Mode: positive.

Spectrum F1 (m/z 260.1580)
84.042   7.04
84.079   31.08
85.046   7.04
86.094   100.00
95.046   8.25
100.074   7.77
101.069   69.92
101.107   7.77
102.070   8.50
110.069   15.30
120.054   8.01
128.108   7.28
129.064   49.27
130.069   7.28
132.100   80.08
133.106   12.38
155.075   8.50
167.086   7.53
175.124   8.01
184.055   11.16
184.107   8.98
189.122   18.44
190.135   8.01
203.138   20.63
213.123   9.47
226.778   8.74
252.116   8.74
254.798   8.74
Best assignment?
Low-mass fragments fit 101.107 C5H13N2+. Formula: undetermined. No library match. RT 0.7 min.

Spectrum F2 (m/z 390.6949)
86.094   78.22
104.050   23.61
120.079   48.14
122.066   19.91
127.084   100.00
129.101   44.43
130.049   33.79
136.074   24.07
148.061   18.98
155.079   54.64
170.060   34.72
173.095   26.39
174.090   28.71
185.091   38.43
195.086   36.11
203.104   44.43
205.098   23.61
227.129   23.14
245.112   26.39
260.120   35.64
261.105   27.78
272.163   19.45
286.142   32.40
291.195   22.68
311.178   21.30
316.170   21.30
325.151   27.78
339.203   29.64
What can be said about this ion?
Low-mass fragments fit 130.049 C5H8NO3+, 104.050 C7H6N+. Formula: undetermined. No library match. RT 2.0 min.

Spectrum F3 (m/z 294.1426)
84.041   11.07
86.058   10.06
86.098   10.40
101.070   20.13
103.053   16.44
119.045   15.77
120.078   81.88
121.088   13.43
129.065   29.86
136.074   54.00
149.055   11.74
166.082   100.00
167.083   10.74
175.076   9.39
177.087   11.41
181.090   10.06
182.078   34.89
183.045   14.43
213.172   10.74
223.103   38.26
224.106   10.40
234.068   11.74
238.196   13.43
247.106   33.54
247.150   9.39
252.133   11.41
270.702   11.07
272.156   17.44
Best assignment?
Best ion formula, uncertain: C14H20N3O4+. Confidence 0.58. RT 1.2 min.
Structure candidates for C14H19N3O4 [M+H]+, most likely first: 21% Ala-Gly-Phe, CC(N)C(=O)NCC(=O)NC(Cc1ccccc1)C(=O)O; 4% Gln-Phe, NC(=O)CCC(N)C(=O)NC(Cc1ccccc1)C(=O)O; 75% other
Annotated peaks: 101.070 C4H9N2O+; 103.053 C8H7+; 119.045 C3H7N2O3+; 121.088 C8H11N+•; 129.065 C5H9N2O2+; 136.074 C8H10NO+; 149.055 C4H9N2O4+; 166.082 C4H12N3O4+; 175.076 C11H11O2+; 177.087 C6H13N2O4+; 183.045 C12H7O2+; 247.106 C13H15N2O3+; 252.133 C12H18N3O3+

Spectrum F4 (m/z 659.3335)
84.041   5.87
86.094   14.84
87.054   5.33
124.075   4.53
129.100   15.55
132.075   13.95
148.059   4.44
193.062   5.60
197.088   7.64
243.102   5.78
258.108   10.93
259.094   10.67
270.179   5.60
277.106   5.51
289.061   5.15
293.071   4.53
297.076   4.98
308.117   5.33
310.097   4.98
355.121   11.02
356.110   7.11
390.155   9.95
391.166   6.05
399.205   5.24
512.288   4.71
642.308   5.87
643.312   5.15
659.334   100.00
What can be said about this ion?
C27H47N8O11+; most likely C27H46N8O11 as [M+H]+. No structure assigned. This scan alone may not settle the call. Confidence 0.80. RT 1.6 min.
Annotated peaks: 124.075 C7H10NO+; 132.075 C4H10N3O2+; 193.062 C12H7N3+•; 243.102 C15H15O3+; 399.205 C14H31N4O9+; 512.288 C20H42N5O10+; 642.308 C27H44N7O11+; 643.312 C27H45N7O11+•; 659.334 C27H47N8O11+ (precursor)

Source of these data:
Organism listed for the study: Homo sapiens
Acquired on: maXis
Material: culture supernatant
Medium: brain heart infusion broth
Extract: SPE, 100% methanol elution
Setting: anaerobic
Method: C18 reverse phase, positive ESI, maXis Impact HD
Strain: Bifidobacterium breve EX336960VC18
Data set: HMP cultures full set
Keywords: bacteria, cultures, gut
